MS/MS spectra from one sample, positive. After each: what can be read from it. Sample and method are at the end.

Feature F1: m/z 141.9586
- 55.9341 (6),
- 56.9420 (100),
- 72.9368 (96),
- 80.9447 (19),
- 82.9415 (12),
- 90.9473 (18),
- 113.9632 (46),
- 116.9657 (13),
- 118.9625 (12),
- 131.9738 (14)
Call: Reads as inorganic or metal-containing ion. Estimated probability 0.80. Elutes at 3 s. Collision energy 35.

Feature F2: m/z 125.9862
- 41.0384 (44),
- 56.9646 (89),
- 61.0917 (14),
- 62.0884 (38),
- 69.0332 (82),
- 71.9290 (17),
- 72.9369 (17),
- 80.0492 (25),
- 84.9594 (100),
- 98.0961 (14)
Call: Reads as calcium adduct ion (CaC3H4NO2+). Estimated probability 0.60. The spectrum may be mixed. Elutes at 26 s. Collision energy 35.

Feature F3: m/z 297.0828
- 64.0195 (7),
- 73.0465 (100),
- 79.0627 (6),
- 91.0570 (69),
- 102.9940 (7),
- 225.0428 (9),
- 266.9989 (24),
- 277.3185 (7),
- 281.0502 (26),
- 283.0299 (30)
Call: Reads as iron adduct ion (FeC10H25O4S+). Estimated probability 0.68. Elutes at 45 s. Collision energy 35.

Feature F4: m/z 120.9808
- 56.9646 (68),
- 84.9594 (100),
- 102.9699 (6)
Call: Reads as inorganic or metal-containing ion. Estimated probability 0.80. Elutes at 50 s. Collision energy 35.

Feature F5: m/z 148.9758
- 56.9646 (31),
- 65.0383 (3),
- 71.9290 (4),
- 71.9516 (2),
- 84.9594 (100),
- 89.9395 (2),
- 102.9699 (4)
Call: Reads as inorganic or metal-containing ion. Estimated probability 0.80. Elutes at 50 s. Collision energy 35.

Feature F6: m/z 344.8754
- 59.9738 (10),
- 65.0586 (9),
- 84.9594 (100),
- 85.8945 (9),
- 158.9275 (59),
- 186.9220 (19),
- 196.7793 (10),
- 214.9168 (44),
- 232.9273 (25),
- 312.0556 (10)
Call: Reads as inorganic or metal-containing ion. Estimated probability 0.65. Elutes at 50 s. Collision energy 35.

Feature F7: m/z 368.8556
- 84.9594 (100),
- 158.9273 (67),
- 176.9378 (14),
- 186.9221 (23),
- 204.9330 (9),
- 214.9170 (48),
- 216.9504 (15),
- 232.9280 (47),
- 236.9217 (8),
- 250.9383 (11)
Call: Reads as inorganic or metal-containing ion. Estimated probability 0.65. Elutes at 51 s. Collision energy 35.

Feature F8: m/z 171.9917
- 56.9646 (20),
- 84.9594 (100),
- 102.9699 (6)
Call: Reads as inorganic or metal-containing ion. Estimated probability 0.80. Elutes at 51 s. Collision energy 35.

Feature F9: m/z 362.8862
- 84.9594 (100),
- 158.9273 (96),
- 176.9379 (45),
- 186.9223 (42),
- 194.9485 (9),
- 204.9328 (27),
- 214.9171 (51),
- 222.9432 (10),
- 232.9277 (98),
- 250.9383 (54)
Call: Reads as inorganic or metal-containing ion. Estimated probability 0.80. Elutes at 51 s. Collision energy 35.

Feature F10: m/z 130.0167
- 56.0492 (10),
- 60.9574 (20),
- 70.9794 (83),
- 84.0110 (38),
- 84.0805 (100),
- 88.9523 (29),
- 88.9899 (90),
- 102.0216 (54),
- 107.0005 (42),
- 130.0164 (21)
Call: Mass differences fit CO to 102.0216, CH2O2 to 84.0110. Elutes at 52 s. Collision energy 35.

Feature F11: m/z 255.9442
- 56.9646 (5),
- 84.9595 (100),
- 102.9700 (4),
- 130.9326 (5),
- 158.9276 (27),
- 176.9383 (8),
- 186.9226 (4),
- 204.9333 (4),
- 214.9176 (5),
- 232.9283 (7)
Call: Reads as inorganic or metal-containing ion. Estimated probability 0.80. Elutes at 53 s. Collision energy 35.

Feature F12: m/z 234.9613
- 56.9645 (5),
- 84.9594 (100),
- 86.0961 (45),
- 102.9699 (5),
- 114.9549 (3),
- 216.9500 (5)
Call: Reads as inorganic or metal-containing ion. Estimated probability 0.80. The spectrum may be mixed. Elutes at 53 s. Collision energy 35.

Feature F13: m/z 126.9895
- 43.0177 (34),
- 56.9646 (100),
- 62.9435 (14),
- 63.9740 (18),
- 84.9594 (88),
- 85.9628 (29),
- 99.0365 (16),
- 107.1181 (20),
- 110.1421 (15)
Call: Reads as inorganic or metal-containing ion. Estimated probability 0.80. Elutes at 53 s. Collision energy 35.

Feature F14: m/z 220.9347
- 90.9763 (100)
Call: Reads as inorganic or metal-containing ion. This scan alone may not settle the call. Estimated probability 0.78. Elutes at 55 s. Collision energy 35.

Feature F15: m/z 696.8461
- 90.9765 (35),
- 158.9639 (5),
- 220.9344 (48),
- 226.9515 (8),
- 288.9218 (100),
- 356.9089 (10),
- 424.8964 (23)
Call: Reads as inorganic or metal-containing ion. Estimated probability 0.80. Elutes at 56 s. Collision energy 35.

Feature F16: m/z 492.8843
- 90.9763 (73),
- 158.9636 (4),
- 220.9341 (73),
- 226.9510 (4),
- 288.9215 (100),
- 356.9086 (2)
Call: Reads as inorganic or metal-containing ion. Estimated probability 0.80. Elutes at 56 s. Collision energy 35.

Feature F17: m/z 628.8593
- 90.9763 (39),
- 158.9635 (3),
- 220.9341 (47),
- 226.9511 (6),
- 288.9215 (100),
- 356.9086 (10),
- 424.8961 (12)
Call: Reads as inorganic or metal-containing ion. Estimated probability 0.80. Elutes at 56 s. Collision energy 35.

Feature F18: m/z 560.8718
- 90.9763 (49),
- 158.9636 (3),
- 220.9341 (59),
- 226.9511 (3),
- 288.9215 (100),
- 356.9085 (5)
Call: Reads as inorganic or metal-containing ion. Estimated probability 0.80. Elutes at 57 s. Collision energy 35.

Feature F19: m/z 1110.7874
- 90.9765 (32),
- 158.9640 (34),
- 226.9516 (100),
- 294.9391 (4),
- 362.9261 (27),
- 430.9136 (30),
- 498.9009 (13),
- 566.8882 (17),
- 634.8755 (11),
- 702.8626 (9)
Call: Reads as salt cluster ion (C16H12O28F6Na15+). Estimated probability 0.89. Elutes at 59 s. Collision energy 35.

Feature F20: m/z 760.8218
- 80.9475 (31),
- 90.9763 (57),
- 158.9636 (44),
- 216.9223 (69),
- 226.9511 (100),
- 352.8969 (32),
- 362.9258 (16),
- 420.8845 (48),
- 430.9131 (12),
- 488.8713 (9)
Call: Reads as salt cluster ion (C10H10O20ClNa12+). Estimated probability 0.74. Elutes at 61 s. Collision energy 35.

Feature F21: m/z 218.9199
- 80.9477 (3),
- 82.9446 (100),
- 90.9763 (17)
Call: Tentative composition C3HCl2F3NaO2+. Estimated probability 0.58. Elutes at 62 s. Collision energy 35.
Assigned peaks: 82.9446 CHCl2+
Ranked candidates for C3HCl2F3O2 [M+Na]+: dichloromethyl 2,2,2-trifluoroacetate, O=C(OC(Cl)Cl)C(F)(F)F, p=0.36; none of these, p=0.64

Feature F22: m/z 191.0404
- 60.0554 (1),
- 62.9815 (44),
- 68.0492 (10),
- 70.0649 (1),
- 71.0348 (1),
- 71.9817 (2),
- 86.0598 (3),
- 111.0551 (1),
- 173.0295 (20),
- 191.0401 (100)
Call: Mass differences fit H2O to 173.0295. Elutes at 62 s. Collision energy 35.

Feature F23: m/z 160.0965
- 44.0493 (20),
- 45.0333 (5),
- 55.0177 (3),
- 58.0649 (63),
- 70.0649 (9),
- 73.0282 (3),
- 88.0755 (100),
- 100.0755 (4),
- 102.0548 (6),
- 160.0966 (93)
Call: Tentatively Betonicine, C[N+]1(C)CC(O)CC1C(=O)[O-] or a related isomer (C7H13NO3, [M+H]+). Estimated probability 0.53. Elutes at 66 s. Collision energy 35.
Assigned peaks: 160.0966 precursor; 102.0548 C4H8NO2+ loss of C3H6O; 88.0755 C4H10NO+ loss of C3H4O2; 70.0649 C4H8N+ loss of C3H6O3; 58.0649 C3H8N+; 45.0333 C2H5O+; 44.0493 C2H6N+
Ranked candidates for C7H13NO3 [M+H]+: Betonicine, C[N+]1(C)CC(O)CC1C(=O)[O-], p=0.34; none of these, p=0.66

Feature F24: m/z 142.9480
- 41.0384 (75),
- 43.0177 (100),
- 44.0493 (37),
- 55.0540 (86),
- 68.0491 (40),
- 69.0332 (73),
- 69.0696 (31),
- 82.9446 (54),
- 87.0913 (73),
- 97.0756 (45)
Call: Not annotated. Elutes at 68 s. Collision energy 35.

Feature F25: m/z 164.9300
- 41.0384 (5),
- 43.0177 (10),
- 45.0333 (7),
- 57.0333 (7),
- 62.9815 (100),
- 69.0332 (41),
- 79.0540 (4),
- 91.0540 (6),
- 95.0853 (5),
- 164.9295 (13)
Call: Unassigned. Elutes at 69 s. Collision energy 35.

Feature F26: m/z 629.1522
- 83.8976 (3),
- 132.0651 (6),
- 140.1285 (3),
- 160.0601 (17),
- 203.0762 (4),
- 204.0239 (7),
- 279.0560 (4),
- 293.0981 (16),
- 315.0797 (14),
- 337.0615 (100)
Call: No confident match or formula. Elutes at 74 s. Collision energy 35.

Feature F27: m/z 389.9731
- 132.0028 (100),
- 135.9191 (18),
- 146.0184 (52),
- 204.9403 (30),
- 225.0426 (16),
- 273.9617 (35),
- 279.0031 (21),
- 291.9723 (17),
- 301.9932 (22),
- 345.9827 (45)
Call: Mass differences fit CO2 to 345.9827. Elutes at 75 s. Collision energy 35.

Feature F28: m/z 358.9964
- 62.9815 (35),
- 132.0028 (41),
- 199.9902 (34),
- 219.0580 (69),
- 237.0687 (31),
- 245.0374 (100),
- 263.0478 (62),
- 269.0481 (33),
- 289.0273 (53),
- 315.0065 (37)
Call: Mass differences fit CO2 to 315.0065. Elutes at 76 s. Collision energy 35.

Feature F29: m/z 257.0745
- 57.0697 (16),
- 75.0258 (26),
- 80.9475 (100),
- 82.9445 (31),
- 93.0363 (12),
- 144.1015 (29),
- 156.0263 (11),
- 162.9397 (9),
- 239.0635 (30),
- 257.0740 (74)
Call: Ion formula C8H14N2NaO6+; adduct and structure open. This ion alone may not settle the call. Much of the strong signal is not assigned to this ion. Elutes at 76 s. Collision energy 35.

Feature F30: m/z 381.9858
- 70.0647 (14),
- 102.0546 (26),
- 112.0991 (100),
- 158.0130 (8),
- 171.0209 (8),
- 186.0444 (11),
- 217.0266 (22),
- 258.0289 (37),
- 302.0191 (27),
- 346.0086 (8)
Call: Mass differences fit HPO3 to 302.0191. Elutes at 76 s. Collision energy 35.

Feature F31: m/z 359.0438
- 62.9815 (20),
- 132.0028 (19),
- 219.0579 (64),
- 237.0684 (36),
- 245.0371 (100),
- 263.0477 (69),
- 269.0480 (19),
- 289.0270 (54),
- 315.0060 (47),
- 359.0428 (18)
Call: No confident match or formula. The spectrum may be mixed. Elutes at 77 s. Collision energy 35.

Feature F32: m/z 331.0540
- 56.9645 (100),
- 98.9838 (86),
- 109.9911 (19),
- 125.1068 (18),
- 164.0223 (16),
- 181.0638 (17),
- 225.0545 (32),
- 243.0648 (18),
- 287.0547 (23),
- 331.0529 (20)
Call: Ion formula C10H16KN2O8+; adduct and structure open. This ion alone may not settle the call. Elutes at 80 s. Collision energy 35.

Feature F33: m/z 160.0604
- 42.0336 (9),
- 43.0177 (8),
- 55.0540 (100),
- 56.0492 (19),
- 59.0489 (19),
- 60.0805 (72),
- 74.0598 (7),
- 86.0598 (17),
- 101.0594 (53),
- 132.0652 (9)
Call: Tentative composition C6H10NO4+. Possibly formed in the source. Estimated probability 0.85. The spectrum may be mixed. Elutes at 80 s. Collision energy 35.
Assigned peaks: 132.0652 C5H10NO3+ loss of CO; 101.0594 C5H9O2+ loss of CHNO2; 86.0598 C4H8NO+ loss of C2H2O3; 74.0598 C3H8NO+ loss of C3H2O3; 60.0805 C3H10N+ loss of C3O4; 59.0489 C3H7O+; 56.0492 C3H6N+; 55.0540 C4H7+; 43.0177 C2H3O+; 42.0336 C2H4N+

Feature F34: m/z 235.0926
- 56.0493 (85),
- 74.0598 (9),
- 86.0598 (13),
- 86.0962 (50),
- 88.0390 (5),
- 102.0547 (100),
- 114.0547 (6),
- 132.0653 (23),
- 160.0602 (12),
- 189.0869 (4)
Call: [M+H]+ of C8H14N2O6; best candidate, uncertain: Ethylenediaminetriacetic acid, O=C(O)CNCCN(CC(=O)O)CC(=O)O. Likely class: Carboxylic acids and derivatives. Estimated probability 0.68. Elutes at 80 s. Collision energy 35.
Assigned peaks: 189.0869 C7H13N2O4+ loss of CH2O2; 160.0602 C6H10NO4+ loss of C2H5NO2; 132.0653 C5H10NO3+; 114.0547 C5H8NO2+; 102.0547 C4H8NO2+; 88.0390 C3H6NO2+; 86.0962 C5H12N+; 86.0598 C4H8NO+; 74.0598 C3H8NO+; 56.0493 C3H6N+
Ranked candidates for C8H14N2O6 [M+H]+: Ethylenediaminetriacetic acid, O=C(O)CNCCN(CC(=O)O)CC(=O)O, p=0.68; none of these, p=0.32

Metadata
Species: Homo sapiens
MS platform: Thermo Orbitrap Fusion Lumos Tribrid
Material: bone marrow serum
Clinical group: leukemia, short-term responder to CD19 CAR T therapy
Time: day 28 after CAR T infusion
Treatment: CD19 CAR T cell therapy
Method: reversed-phase positive
Run details: sample source: Bone marrow serum
Data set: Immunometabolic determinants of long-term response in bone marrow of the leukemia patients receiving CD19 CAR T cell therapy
